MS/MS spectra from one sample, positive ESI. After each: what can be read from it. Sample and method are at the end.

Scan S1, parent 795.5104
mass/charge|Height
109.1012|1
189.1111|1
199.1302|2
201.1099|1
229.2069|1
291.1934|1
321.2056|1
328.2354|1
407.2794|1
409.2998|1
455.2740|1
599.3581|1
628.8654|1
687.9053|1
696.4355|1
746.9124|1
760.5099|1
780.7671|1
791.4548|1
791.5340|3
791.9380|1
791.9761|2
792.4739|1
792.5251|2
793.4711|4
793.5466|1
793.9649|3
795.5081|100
Tentative composition C38H76NaO15+. Another ion of the same compound would help confirm this. Observed at 366 s.

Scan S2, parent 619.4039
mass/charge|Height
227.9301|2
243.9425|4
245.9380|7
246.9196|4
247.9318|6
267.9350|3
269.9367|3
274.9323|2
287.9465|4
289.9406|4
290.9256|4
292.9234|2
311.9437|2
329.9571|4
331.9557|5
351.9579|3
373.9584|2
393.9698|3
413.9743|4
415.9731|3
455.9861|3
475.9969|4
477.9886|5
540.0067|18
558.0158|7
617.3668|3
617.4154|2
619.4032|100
Tentative composition C30H60NaO11+. A better scan would help confirm this. Observed at 366 s.

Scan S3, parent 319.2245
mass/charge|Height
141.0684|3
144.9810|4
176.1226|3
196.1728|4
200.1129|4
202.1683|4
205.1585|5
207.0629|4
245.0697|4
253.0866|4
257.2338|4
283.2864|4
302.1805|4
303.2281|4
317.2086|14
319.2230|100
Ion formula C18H32NaO3+; adduct and structure open. Another ion of the same compound would help confirm this. Observed at 371 s.

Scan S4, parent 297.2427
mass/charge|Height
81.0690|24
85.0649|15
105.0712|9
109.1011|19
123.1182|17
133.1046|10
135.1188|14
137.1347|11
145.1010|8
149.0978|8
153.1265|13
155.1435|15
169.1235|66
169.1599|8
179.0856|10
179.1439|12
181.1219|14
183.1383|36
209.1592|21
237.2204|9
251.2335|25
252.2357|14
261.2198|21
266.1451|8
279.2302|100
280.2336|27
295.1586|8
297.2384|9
Ion formula C18H33O3+; adduct and structure open. A better scan would help confirm this. Observed at 371 s.
Fragment ions: 297.2384 C18H33O3+ precursor | 279.2302 C18H31O2+ loss of H2O | 261.2198 C18H29O+ loss of 2 H2O | 237.2204 C16H29O+ loss of C2H4O2 | 183.1383 C11H19O2+ | 181.1219 C11H17O2+ | 155.1435 C10H19O+ | 153.1265 C10H17O+ | 145.1010 C11H13+ | 109.1011 C8H13+ | 85.0649 C5H9O+ | 81.0690 C6H9+

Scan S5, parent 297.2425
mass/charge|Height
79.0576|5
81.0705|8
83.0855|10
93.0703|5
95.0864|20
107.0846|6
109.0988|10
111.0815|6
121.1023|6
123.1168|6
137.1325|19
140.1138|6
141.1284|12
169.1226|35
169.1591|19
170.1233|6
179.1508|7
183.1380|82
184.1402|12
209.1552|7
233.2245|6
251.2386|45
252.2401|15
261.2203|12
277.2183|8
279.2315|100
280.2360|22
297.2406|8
Ion C18H33O3+, likely [M+H]+ of C18H32O3; structure open. Observed at 371 s.
Fragment ions: 297.2406 C18H33O3+ precursor | 279.2315 C18H31O2+ loss of H2O | 261.2203 C18H29O+ loss of 2 H2O | 183.1380 C11H19O2+ | 169.1591 C11H21O+ | 169.1226 C10H17O2+ | 137.1325 C10H17+ | 123.1168 C9H15+ | 107.0846 C8H11+ | 93.0703 C7H9+ | 83.0855 C6H11+ | 81.0705 C6H9+

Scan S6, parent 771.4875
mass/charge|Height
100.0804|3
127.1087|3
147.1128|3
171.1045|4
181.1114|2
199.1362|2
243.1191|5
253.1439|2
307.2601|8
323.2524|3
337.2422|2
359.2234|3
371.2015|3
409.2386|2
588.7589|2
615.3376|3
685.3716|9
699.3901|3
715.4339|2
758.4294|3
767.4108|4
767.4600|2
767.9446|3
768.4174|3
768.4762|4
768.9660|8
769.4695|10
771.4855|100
Tentative composition C41H71O13+. A better scan would help confirm this. Observed at 371 s.

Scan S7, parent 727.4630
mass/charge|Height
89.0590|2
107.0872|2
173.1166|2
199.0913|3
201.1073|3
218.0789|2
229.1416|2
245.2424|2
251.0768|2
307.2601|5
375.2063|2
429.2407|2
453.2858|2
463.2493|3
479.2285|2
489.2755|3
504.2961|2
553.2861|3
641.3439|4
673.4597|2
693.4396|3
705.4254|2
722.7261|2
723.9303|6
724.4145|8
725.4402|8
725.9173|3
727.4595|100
Tentative composition C39H67O12+. A better scan would help confirm this. Observed at 372 s.

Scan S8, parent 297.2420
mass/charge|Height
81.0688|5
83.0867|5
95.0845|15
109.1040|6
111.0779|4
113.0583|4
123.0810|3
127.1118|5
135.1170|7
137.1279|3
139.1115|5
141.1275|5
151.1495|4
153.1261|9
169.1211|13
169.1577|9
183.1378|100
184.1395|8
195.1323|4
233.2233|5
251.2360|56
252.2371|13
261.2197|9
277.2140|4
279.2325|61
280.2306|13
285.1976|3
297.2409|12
Ion C18H33O3+, likely [M+H]+ of C18H32O3; structure open. Observed at 372 s.
Fragment ions: 297.2409 C18H33O3+ precursor | 279.2325 C18H31O2+ loss of H2O | 261.2197 C18H29O+ loss of 2 H2O | 251.2360 C17H31O+ loss of CH2O2 | 183.1378 C11H19O2+ | 169.1577 C11H21O+ | 169.1211 C10H17O2+ | 153.1261 C10H17O+ | 141.1275 C9H17O+ | 139.1115 C9H15O+ | 135.1170 C10H15+ | 127.1118 C8H15O+ | 95.0845 C7H11+ | 81.0688 C6H9+

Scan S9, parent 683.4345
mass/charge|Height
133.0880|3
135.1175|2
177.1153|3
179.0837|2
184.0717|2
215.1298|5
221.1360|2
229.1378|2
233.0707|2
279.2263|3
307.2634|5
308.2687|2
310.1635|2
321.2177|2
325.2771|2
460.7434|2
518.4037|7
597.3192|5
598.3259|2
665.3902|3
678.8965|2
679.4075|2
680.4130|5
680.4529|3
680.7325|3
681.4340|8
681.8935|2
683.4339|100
Tentative composition C37H63O11+. A better scan would help confirm this. Observed at 372 s.

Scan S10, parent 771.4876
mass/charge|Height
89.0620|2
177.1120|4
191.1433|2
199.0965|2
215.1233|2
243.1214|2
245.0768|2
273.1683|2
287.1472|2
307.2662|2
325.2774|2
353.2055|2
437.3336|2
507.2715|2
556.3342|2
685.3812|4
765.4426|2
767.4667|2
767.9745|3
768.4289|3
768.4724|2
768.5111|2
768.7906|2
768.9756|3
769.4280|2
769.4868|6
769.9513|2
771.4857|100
Tentative composition C41H71O13+. A better scan would help confirm this. Observed at 373 s.

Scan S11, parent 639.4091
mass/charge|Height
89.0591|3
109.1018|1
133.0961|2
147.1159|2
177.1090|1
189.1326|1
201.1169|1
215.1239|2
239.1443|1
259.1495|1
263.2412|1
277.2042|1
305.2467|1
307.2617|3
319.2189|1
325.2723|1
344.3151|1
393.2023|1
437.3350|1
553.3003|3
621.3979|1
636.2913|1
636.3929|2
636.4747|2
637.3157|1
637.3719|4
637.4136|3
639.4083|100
Tentative composition C35H59O10+. A better scan would help confirm this. Observed at 374 s.

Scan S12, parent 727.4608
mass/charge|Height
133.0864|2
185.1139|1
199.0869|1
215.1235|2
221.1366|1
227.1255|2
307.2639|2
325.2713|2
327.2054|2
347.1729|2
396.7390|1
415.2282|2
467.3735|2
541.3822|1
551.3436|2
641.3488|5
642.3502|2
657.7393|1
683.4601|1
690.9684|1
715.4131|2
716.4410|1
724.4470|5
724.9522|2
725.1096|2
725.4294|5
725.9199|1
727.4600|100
Tentative composition C39H67O12+. A better scan would help confirm this. Observed at 374 s.

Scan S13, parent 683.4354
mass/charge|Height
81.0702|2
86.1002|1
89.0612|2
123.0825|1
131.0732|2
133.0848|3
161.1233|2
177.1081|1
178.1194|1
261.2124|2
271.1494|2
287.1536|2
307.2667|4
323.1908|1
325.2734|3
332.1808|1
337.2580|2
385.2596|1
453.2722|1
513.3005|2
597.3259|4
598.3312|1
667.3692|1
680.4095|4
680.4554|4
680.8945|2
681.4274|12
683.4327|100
Tentative composition C37H63O11+. A better scan would help confirm this. Observed at 375 s.

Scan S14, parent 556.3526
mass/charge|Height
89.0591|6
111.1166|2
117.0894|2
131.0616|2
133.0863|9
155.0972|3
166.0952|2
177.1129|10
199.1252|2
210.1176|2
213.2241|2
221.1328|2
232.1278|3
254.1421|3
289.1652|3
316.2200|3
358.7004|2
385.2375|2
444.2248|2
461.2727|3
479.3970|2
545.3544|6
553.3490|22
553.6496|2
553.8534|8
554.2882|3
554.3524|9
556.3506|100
By mass alone: 133.0863 C6H13O3+, 111.1166 C8H15+, 89.0591 C4H9O2+. Observed at 377 s.

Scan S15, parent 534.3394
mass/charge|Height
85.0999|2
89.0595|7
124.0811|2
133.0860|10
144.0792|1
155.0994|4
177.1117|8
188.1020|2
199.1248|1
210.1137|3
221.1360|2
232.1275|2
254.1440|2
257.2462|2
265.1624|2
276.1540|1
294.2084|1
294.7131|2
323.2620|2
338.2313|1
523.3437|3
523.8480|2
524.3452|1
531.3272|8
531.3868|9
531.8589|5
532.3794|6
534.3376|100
By mass alone: 133.0860 C6H13O3+, 89.0595 C4H9O2+. Observed at 378 s.

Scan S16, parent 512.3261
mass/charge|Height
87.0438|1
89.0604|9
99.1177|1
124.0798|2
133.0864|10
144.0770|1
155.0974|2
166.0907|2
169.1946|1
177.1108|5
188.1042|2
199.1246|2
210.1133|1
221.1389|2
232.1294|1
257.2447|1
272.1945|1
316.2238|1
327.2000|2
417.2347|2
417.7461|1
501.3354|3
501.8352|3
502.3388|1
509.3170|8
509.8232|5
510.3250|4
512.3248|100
By mass alone: 169.1946 C12H25+, 133.0864 C6H13O3+, 87.0438 C4H7O2+. Observed at 379 s.

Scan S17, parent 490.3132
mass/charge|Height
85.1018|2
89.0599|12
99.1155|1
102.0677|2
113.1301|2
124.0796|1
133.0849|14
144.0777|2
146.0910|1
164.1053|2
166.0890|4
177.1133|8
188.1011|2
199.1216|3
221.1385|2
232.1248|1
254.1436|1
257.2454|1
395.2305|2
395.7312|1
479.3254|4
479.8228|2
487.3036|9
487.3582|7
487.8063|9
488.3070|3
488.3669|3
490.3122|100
By mass alone: 89.0599 C4H9O2+. Observed at 379 s.

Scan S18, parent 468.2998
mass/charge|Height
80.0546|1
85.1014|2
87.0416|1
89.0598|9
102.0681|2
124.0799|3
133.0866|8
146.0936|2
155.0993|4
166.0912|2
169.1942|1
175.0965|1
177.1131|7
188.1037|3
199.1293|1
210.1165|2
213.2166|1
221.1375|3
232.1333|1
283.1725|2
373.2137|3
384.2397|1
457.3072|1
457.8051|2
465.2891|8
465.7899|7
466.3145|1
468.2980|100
By mass alone: 169.1942 C12H25+, 89.0598 C4H9O2+, 85.1014 C6H13+. Observed at 380 s.

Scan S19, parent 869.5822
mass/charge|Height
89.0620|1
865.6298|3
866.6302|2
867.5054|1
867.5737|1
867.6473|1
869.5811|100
Tentative composition C42H86NaO16+. Another ion of the same compound would help confirm this. Observed at 380 s.
